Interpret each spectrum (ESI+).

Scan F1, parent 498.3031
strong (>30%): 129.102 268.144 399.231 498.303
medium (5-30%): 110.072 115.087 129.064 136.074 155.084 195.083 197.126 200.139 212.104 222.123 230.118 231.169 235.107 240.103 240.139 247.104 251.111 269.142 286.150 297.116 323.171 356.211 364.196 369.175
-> By mass alone: 129.102 C6H13N2O+, 115.087 C5H11N2O+. Retention time: 2.8 min.

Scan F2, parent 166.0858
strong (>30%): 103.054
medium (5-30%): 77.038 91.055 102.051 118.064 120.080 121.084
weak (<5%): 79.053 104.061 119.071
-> [M+H]+ of C9H11NO2; best candidate, uncertain: Phenylalanine, NC(Cc1ccccc1)C(=O)O. Retention time: 0.3 min.
Assigned peaks: 77.038 = C6H5+ loss of C3H7NO2 | 91.055 = C7H7+ loss of C2H5NO2 | 103.054 = C8H7+ loss of CH5NO2 | 118.064 = C8H8N+ loss of CH4O2 | 120.080 = C8H10N+ loss of CH2O2
Structure candidates for C9H11NO2 [M+H]+, most likely first: Phenylalanine, NC(Cc1ccccc1)C(=O)O (0.68) | none of these (0.32)

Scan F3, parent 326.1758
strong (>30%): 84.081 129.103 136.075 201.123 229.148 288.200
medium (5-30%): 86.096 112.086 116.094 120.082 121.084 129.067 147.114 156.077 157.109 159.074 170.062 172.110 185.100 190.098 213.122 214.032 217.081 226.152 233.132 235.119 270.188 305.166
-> By mass alone: 136.075 C8H10NO+, 112.086 C5H10N3+, 86.096 C5H12N+, 84.081 C5H10N+. Retention time: 2.8 min.

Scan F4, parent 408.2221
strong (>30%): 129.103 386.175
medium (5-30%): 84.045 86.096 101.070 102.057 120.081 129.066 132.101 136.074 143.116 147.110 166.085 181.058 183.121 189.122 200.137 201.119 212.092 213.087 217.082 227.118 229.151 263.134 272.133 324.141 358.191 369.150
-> By mass alone: 132.101 C6H14NO2+, 129.103 C6H13N2O+, 120.081 C8H10N+, 86.096 C5H12N+, 84.045 C4H6NO+. Retention time: 2.9 min.

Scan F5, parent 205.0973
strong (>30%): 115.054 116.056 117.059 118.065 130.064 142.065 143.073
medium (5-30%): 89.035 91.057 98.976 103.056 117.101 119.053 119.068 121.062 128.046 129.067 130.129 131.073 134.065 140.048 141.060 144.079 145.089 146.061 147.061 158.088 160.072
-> Ion formula probably C11H13N2O2+. This scan alone may not settle the call. Retention time: 1.1 min.
Assigned peaks: 89.035 = C2H5N2O2+ loss of C9H8 | 115.054 = C9H7+ loss of C2H6N2O2 | 118.065 = C8H8N+ loss of C3H5NO2 | 140.048 = C10H6N+ loss of CH7NO2 | 142.065 = C10H8N+ loss of CH5NO2 | 143.073 = C10H9N+• | 145.089 = C10H11N+•
Structure candidates for C11H12N2O2 [M+H]+, most likely first: Tryptophan, NC(Cc1c[nH]c2ccccc12)C(=O)O (0.10) | none of these (0.90)

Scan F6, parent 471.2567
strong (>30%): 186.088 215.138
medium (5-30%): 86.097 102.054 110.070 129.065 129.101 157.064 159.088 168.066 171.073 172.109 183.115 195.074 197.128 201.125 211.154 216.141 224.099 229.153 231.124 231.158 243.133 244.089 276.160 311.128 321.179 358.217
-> Ion formula probably C20H35N6O7+. This scan alone may not settle the call. Retention time: 2.8 min.
Assigned peaks: 86.097 = C5H12N+ | 102.054 = C4H8NO2+ | 129.065 = C5H9N2O2+ | 129.101 = C6H13N2O+ | 157.064 = C11H9O+ | 197.128 = C10H17N2O2+ | 201.125 = C12H15N3+• | 211.154 = C10H19N4O+ | 215.138 = C10H19N2O3+ | 224.099 = C5H14N5O5+ | 229.153 = C11H21N2O3+ | 231.158 = C12H23O4+ | 243.133 = C11H19N2O4+

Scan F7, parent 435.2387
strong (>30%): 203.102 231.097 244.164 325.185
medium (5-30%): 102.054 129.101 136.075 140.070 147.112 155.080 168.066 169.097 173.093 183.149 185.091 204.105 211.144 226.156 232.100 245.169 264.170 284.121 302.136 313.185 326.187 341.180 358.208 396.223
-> Reads as magnesium adduct ion (MgC15H38N3O8Na+). Retention time: 2.8 min.

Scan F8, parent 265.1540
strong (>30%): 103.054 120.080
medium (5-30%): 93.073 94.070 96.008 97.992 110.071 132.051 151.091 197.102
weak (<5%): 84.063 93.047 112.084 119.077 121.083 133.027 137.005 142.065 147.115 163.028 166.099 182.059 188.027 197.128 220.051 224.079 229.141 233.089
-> Likely formula C14H20N2O3 ([M+H]+, ion C14H21N2O3+). This scan alone may not settle the call. Retention time: 2.7 min.
Assigned peaks: 96.008 = C4H2NO2+ loss of C10H19NO | 103.054 = C8H7+ loss of C6H14N2O3 | 120.080 = C8H10N+ loss of C6H11NO3 | 133.027 = C8H5O2+ loss of C6H16N2O

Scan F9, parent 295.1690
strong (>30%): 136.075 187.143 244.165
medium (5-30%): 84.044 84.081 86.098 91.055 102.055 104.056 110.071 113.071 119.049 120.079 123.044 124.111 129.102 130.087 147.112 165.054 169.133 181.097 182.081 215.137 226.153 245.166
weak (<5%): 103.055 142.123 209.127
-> By mass alone: 147.112 C6H15N2O2+, 129.102 C6H13N2O+, 124.111 C8H14N+, 123.044 C7H7O2+, 110.071 C5H8N3+, 91.055 C7H7+, 84.081 C5H10N+, 84.044 C4H6NO+. Retention time: 2.9 min.

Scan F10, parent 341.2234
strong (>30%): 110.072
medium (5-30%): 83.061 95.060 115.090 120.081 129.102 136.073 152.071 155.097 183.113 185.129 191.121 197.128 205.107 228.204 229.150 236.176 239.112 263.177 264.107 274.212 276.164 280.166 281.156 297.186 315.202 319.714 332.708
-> By mass alone: 152.071 C8H10NO2+, 120.081 C8H10N+, 95.060 C5H7N2+. Retention time: 2.7 min.

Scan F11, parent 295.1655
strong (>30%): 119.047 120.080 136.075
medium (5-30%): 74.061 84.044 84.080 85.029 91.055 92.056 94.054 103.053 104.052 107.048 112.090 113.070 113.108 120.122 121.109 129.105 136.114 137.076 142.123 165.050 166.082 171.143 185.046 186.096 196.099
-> Likely formula C15H22N2O4 ([M+H]+, ion C15H23N2O4+). This scan alone may not settle the call. Retention time: 2.7 min.
Assigned peaks: 84.044 = C4H6NO+ | 84.080 = C5H10N+ | 85.029 = C4H5O2+ | 103.053 = C8H7+ loss of C7H16N2O4 | 113.070 = C5H9N2O+ loss of C10H14O3 | 113.108 = C6H13N2+ loss of C9H10O4 | 120.080 = C8H10N+ loss of C7H13NO4 | 136.075 = C8H10NO+ loss of C7H13NO3

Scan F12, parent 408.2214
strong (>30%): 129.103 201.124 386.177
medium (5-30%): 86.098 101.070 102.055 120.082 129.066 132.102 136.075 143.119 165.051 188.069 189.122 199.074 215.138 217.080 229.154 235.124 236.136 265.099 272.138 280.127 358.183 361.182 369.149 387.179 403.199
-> By mass alone: 136.075 C8H10NO+, 132.102 C6H14NO2+, 129.066 C5H9N2O2+, 102.055 C4H8NO2+. Retention time: 2.9 min.

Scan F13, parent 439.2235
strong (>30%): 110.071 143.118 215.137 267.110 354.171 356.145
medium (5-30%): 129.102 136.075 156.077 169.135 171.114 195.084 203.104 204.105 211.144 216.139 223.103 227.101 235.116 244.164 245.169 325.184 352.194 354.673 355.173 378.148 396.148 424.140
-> By mass alone: 143.118 C7H15N2O+, 136.075 C8H10NO+, 110.071 C5H8N3+. Retention time: 2.8 min.

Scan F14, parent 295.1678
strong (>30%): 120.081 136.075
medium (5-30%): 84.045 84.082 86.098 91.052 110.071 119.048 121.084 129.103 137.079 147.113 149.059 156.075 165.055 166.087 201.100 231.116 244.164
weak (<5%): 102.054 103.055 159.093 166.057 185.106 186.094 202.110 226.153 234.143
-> By mass alone: 110.071 C5H8N3+, 84.045 C4H6NO+. Retention time: 0.6 min.

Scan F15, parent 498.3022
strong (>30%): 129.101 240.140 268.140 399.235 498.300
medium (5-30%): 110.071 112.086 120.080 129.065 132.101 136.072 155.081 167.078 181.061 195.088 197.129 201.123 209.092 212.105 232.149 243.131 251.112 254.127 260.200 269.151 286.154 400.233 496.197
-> Ion formula probably C22H40N7O6+. This scan alone may not settle the call. Retention time: 2.8 min.
Assigned peaks: 110.071 = C5H8N3+ | 112.086 = C5H10N3+ | 120.080 = C8H10N+ | 129.065 = C5H9N2O2+ | 132.101 = C6H14NO2+ | 155.081 = C7H11N2O2+ | 181.061 = C8H9N2O3+ | 195.088 = C8H11N4O2+ | 197.129 = C10H17N2O2+ | 201.123 = C9H17N2O3+ | 209.092 = C10H13N2O3+ | 212.105 = C12H12N4+• | 243.131 = C9H17N5O3+• | 254.127 = C13H14N6+• | 260.200 = C17H26NO+ | 268.140 = C11H18N5O3+ | 269.151 = C14H17N6+ | 400.233 = C21H30N5O3+ loss of CH10N2O3 | 498.300 = C22H40N7O6+ precursor
Structure candidates for C22H39N7O6 [M+H]+, most likely first: CC(C)CC(NC(=O)C(CCCNC(=N)N)NC(=O)C1CCC(=O)N1)C(=O)NC(C(=O)O)C(C)C (in silico) (0.07) | CCC(C)C(NC(=O)C(CCCNC(=N)N)NC(=O)C1CCC(=O)N1)C(=O)NC(C(=O)O)C(C)C (in silico) (0.03) | none of these (0.90)

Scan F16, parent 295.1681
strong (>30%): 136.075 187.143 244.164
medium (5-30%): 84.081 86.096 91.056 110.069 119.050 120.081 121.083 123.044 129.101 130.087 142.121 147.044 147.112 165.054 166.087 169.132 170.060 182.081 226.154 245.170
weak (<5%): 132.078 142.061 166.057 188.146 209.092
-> By mass alone: 123.044 C7H7O2+, 120.081 C8H10N+, 86.096 C5H12N+, 84.081 C5H10N+. Retention time: 2.8 min.

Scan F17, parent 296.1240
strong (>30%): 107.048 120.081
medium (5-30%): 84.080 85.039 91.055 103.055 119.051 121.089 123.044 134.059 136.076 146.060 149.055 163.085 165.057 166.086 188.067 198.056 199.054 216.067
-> Ion formula probably C13H18N3O5+. Retention time: 0.5 min.
Assigned peaks: 84.080 = C5H10N+ | 85.039 = C3H5N2O+ | 107.048 = C7H7O+ loss of C6H11N3O4 | 120.081 = C8H10N+ loss of C5H8N2O5 | 121.089 = C8H11N+• | 123.044 = C7H7O2+ loss of C6H11N3O3 | 134.059 = C8H8NO+ loss of C5H10N2O4 | 136.076 = C8H10NO+ loss of C5H8N2O4 | 146.060 = C9H8NO+ loss of C4H10N2O4 | 149.055 = C4H9N2O4+ loss of C9H9NO | 163.085 = C9H11N2O+ loss of C4H7NO4 | 166.086 = C9H12NO2+ loss of C4H6N2O3 | 188.067 = C6H10N3O4+ loss of C7H8O
Structure candidates for C13H17N3O5 [M+H]+, most likely first: Asparaginyl-Tyrosine, NC(=O)CC(N)C(=O)NC(Cc1ccc(O)cc1)C(=O)O (0.24) | none of these (0.76)

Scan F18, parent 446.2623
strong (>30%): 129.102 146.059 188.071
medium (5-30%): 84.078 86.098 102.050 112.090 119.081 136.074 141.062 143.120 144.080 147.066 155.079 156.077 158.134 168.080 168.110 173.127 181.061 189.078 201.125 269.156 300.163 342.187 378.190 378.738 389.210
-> By mass alone: 147.066 C7H7N4+, 129.102 C6H13N2O+, 119.081 C4H11N2O2+. Retention time: 2.6 min.

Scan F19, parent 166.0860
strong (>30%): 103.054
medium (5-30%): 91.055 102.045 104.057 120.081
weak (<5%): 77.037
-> [M+H]+ of C9H11NO2; best candidate, uncertain: Phenylalanine, NC(Cc1ccccc1)C(=O)O. Retention time: 0.3 min.
Assigned peaks: 77.037 = C6H5+ loss of C3H7NO2 | 91.055 = C7H7+ loss of C2H5NO2 | 103.054 = C8H7+ loss of CH5NO2 | 120.081 = C8H10N+ loss of CH2O2
Structure candidates for C9H11NO2 [M+H]+, most likely first: Phenylalanine, NC(Cc1ccccc1)C(=O)O (0.68) | none of these (0.32)

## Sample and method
Species: Homo sapiens
Acquired on: maXis
Preparation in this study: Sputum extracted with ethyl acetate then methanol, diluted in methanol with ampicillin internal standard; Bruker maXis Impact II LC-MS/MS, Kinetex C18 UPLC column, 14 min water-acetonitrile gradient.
Run details: clinical group: cystic fibrosis; method: Bruker maXis Impact II, C18 reversed-phase LC-MS/MS; extract: ethyl acetate and methanol; material: sputum
Project: Longitudinal CF Sputum Samples
